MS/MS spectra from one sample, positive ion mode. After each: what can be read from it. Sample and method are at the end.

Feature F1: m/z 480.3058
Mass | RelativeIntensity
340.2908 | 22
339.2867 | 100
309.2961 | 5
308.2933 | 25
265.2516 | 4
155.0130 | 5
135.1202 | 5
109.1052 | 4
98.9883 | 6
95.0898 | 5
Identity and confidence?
Composition C23H47NO7P+; not identified further. This scan alone may not settle the call. Observed at 6.7 min.

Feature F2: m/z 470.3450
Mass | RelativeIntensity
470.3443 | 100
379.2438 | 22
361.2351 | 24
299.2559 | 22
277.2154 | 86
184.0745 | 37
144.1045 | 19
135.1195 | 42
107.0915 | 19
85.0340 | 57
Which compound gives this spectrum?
Unassigned. Observed at 6.5 min.

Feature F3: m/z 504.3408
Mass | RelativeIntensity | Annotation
504.3403 | 19 | C26H51NO6P+ (precursor)
363.2879 | 20 | 
240.1000 | 16 | C8H19NO5P+
184.0743 | 100 | C5H15NO4P+
181.0274 | 14 | C5H10O5P+
125.0017 | 30 | 
121.1044 | 6 | 
109.1041 | 6 | 
104.1110 | 54 | 
86.0996 | 17 | 
What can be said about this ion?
Tentatively the lipid LPC O-18:3 (C26H50NO6P, [M+H]+). Observed at 6.6 min.

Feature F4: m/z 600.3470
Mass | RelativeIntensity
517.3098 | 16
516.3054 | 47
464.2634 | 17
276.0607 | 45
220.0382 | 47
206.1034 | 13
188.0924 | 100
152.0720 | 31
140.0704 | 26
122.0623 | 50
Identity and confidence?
Small ions: 152.0720 C8H10NO2+. Observed at 6.5 min.

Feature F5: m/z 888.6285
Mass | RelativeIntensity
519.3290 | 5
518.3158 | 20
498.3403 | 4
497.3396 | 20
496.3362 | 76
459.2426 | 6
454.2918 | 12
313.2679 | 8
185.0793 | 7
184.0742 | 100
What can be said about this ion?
Likely formula C48H90NO11P ([M+H]+, ion C48H91NO11P+). Observed at 6.5 min.

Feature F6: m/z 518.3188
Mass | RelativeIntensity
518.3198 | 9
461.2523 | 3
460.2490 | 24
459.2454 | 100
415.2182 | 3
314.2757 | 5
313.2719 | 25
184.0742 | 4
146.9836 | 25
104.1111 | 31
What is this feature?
Composition C24H50NNaO7P+; not identified further. This scan alone may not settle the call. Observed at 6.6 min.

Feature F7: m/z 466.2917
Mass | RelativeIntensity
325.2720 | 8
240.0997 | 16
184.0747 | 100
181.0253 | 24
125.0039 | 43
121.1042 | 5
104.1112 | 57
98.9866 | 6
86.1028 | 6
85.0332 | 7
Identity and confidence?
Composition C22H45NO7P+; not identified further. Observed at 6.4 min.

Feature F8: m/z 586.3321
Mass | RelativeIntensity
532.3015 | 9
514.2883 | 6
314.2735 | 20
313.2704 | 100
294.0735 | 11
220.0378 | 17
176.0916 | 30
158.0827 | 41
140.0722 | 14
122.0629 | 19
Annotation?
Best ion formula, uncertain: C26H53NO11P+. Much of the strong signal is not assigned to this ion. Observed at 6.5 min.

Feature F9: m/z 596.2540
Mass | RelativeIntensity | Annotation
463.2684 | 37 | 
462.2653 | 100 | 
338.2511 | 22 | 
337.2485 | 84 | 
319.2422 | 20 | C24H31+
227.1429 | 19 | C16H19O+
209.1293 | 17 | 
208.0616 | 25 | C10H10NO4+
126.0246 | 26 | 
122.0632 | 20 | C4H12NOS+
Which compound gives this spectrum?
Tentatively 3-Sulfocholyltaurine, CC(CCC(=O)NCCS(=O)(=O)O)C1CCC2C3C(O)CC4CC(OS(=O)(=O)O)CCC4(C)C3CC(O)C12C or a related isomer (C26H45NO10S2, [M+H]+). Likely class: Steroids and steroid derivatives. Observed at 6.5 min.
Chance of each structure for C26H45NO10S2 [M+H]+: 3-Sulfocholyltaurine, CC(CCC(=O)NCCS(=O)(=O)O)C1CCC2C3C(O)CC4CC(OS(=O)(=O)O)CCC4(C)C3CC(O)C12C (0.40); CC(CCC(=O)NCCS(=O)(=O)O)C1CCC2C3C(OS(=O)(=O)O)CC4CC(O)CCC4(C)C3CC(O)C12C (0.13); CC(CCC(=O)NCCS(=O)(=O)O)C1CCC2C3C(OS(=O)(=O)O)C(O)C4CC(O)CCC4(C)C3CCC12C (0.06); other (0.41)

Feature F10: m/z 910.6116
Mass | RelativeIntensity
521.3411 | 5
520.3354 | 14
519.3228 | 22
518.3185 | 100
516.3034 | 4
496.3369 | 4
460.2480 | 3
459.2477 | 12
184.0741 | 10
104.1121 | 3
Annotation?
Best ion formula, uncertain: C48H90NNaO11P+. This ion alone may not settle the call. Observed at 6.5 min.

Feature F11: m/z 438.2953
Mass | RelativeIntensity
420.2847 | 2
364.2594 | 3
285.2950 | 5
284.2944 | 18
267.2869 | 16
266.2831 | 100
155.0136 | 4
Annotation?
Composition C21H45NO6P+; not identified further. This scan alone may not settle the call. Observed at 6.7 min.

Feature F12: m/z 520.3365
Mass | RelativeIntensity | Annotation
520.3359 | 7 | C26H51NO7P+ (precursor)
459.2461 | 9 | 
314.2759 | 6 | 
313.2723 | 23 | 
185.0769 | 5 | 
184.0744 | 100 | C5H15NO4P+
146.9839 | 24 | C4H4O4P+
125.0037 | 6 | 
104.1112 | 18 | 
86.1013 | 4 | 
What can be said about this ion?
Tentatively the lipid LPC 18:2 (C26H50NO7P, [M+H]+). Observed at 6.5 min.

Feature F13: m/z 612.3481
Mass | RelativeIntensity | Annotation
462.2677 | 10 | 
340.2909 | 22 | 
339.2883 | 100 | C21H39O3+
294.0723 | 12 | 
220.0390 | 9 | 
184.0744 | 11 | C5H15NO4P+
176.0937 | 34 | 
158.0851 | 26 | 
140.0733 | 13 | 
122.0628 | 14 | 
Which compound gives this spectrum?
Best ion formula, uncertain: C28H55NO11P+. Observed at 6.6 min.

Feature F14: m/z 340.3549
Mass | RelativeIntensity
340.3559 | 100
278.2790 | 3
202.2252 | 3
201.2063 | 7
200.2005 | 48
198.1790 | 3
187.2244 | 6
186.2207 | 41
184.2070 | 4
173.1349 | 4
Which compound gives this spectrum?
Best ion formula, uncertain: C22H46NO+. This scan alone may not settle the call. Observed at 6.5 min.

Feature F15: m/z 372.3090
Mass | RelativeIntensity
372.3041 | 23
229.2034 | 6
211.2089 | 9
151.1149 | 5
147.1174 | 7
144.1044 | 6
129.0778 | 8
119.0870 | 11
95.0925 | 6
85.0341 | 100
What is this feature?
Best ion formula, uncertain: C21H42NO4+. Much of the strong signal is not assigned to this ion. Observed at 6.6 min.

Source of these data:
Source: Mus musculus
Mass spectrometer: maXis 4G
Preparation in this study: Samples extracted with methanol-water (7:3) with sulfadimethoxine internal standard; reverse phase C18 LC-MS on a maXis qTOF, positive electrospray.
Treatment: taurocholic acid gavage
Material: colon
Extract: methanol-water (7:3)
Title: Bile acids gavage experiment
